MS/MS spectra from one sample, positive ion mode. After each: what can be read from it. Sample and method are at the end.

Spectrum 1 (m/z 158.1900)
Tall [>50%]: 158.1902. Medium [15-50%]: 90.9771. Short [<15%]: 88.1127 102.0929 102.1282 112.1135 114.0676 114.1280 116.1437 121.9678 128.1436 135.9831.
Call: Best ion formula, uncertain: C10H24N+. The call may need more than this one scan. Observed at 7.0 min.

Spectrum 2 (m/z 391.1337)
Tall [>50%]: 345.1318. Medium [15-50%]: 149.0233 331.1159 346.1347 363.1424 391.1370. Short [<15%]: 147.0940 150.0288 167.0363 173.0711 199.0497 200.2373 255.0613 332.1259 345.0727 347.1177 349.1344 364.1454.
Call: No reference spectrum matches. Tentative formulas, best first: C15H23N2O10+ (score 0.52, explains 72%). The first would be C15H22N2O10 as [M+H]+. Under C15H23N2O10+: assigned ions: 363.1424 C14H23N2O9+, 345.1318 C14H21N2O8+, 331.1159 C13H19N2O8+, 149.0233 C8H5O3+. Observed at 7.1 min.

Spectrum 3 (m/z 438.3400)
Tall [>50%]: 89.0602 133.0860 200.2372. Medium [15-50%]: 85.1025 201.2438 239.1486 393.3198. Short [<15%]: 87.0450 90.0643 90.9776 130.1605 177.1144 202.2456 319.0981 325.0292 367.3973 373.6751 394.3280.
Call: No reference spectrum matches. Tentative formulas, best first: C22H48NO7+ (score 0.21, explains 61%). Mass differences fit CH3NO to 393.3198. Small ions: 89.0602 C4H9O2+. Possible markers: 89.0602 (polyethylene glycol unit). Observed at 7.1 min.

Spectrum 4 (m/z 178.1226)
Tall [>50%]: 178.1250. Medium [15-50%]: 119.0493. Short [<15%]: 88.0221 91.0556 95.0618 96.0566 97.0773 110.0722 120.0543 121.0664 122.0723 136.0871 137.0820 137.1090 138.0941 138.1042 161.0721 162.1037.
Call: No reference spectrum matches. Tentative formulas, best first: C11H16NO+ (score 0.20, explains 42%). Mass differences fit C3H9N to 119.0493. Observed at 7.1 min.

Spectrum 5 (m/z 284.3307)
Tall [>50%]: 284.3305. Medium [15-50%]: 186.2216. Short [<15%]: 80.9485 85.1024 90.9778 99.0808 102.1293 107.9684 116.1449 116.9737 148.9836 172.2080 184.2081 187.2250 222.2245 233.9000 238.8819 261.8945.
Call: Best ion formula, uncertain: C19H42N+. This scan alone may not settle the call. Observed at 7.1 min.

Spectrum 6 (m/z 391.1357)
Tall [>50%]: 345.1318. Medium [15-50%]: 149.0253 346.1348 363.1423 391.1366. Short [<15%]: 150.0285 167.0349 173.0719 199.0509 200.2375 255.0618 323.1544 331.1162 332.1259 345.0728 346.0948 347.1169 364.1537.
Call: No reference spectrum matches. Formula: undetermined. Mass differences fit CO to 363.1423, CH2O2 to 345.1318, C2H4O2 to 331.1162. Observed at 7.2 min.

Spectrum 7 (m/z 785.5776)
Tall [>50%]: 785.5745 [C43H82N2O8P+ (precursor)]. Short [<15%]: 75.9948 85.0207 122.0786 197.0140 213.0087 229.0050 230.0039 302.7704 460.2257 [C22H37O8P+•] 722.8846 759.2247.
Call: Tentatively the lipid PE 38:4 (C43H78NO8P, [M+NH4]+). This scan alone may not settle the call. Observed at 7.2 min.

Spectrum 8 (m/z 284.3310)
Tall [>50%]: 284.3304 [C19H42N+ (precursor)]. Medium [15-50%]: 186.2216 [C12H28N+ loss of C7H14]. Short [<15%]: 80.9485 90.9776 99.0809 102.1289 [C6H16N+ loss of C13H26] 107.9681 148.9840 172.2079 184.2083 187.2251 217.0839 233.9038 240.2715 261.8989.
Call: Best ion formula, uncertain: C19H42N+. The call may need more than this one scan. Observed at 7.2 min.

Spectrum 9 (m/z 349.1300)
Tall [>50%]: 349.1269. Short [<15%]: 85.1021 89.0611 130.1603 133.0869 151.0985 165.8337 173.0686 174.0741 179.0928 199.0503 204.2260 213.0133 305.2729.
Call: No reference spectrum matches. Formula: undetermined. Small ions: 130.1603 C8H20N+, 85.1021 C6H13+. Observed at 7.2 min.

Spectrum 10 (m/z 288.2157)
Tall [>50%]: 288.2170 [C15H30NO4+ (precursor)]. Medium [15-50%]: 128.1435 [C8H18N+ loss of C7H12O4] 242.2112 [C14H28NO2+ loss of CH2O2]. Short [<15%]: 81.0712 99.0820 112.1138 116.1446 [C7H18N+ loss of C8H12O4] 124.0884 129.1478 166.0997 171.0162 172.1348 196.2057 [C13H26N+ loss of C2H4O4] 198.2214 [C13H28N+ loss of C2H2O4] 220.8872 243.2154 267.0597 284.0659.
Call: Best ion formula, uncertain: C15H30NO4+. Observed at 7.2 min.

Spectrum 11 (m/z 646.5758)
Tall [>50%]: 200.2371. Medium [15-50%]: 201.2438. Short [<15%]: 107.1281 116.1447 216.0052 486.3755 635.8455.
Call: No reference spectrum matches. Tentative formulas, best first: C41H76NO4+ (score 0.46, explains 52%). Observed at 7.2 min.

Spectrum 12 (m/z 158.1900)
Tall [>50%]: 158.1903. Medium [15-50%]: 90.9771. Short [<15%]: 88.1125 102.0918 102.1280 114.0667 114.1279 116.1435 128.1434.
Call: Best ion formula, uncertain: C10H24N+. The call may need more than this one scan. Observed at 7.2 min.

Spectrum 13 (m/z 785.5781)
Tall [>50%]: 785.5751 [C43H82N2O8P+ (precursor)]. Short [<15%]: 90.9990 99.0323 124.0884 147.1406 213.0090 229.0048 247.0143 355.6824 562.1990 641.4374 [C35H64NO7P+•] 651.9175 652.8867 741.7547.
Call: Tentatively the lipid PE 38:4 (C43H78NO8P, [M+NH4]+). This scan alone may not settle the call. Observed at 7.2 min.

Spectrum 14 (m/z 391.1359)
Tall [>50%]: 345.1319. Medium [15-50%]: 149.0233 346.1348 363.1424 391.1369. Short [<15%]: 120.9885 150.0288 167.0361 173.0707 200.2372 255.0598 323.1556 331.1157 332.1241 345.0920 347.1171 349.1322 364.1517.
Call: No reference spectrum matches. Tentative formulas, best first: C15H23N2O10+ (score 0.50, explains 74%). The first would be C15H22N2O10 as [M+H]+. Under C15H23N2O10+: fragment formulas: 363.1424 C14H23N2O9+, 345.1319 C14H21N2O8+, 345.0920 C13H17N2O9+, 331.1157 C13H19N2O8+, 149.0233 C8H5O3+. Mass differences fit CO to 363.1424, CH2O2 to 345.1319, C2H4O2 to 331.1157. Observed at 7.3 min.

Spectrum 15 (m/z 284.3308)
Tall [>50%]: 284.3305 [C19H42N+ (precursor)]. Medium [15-50%]: 186.2216 [C12H28N+ loss of C7H14]. Short [<15%]: 80.9485 90.9779 99.0809 102.1281 [C6H16N+ loss of C13H26] 107.9681 148.9841 172.2083 184.2074 187.2248 198.2239 217.0831 233.9036 261.8985.
Call: Best ion formula, uncertain: C19H42N+. The call may need more than this one scan. Observed at 7.3 min.

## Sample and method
Species named by the depositors: Homo sapiens
Acquired on: Q Exactive
Preparation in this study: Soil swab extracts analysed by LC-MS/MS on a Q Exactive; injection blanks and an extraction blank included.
Material: soil beneath corpse left hip
Setting: pine forest
Health: pre rupture
Time: 0 days since placement
Treatment: corpse decomposition
Data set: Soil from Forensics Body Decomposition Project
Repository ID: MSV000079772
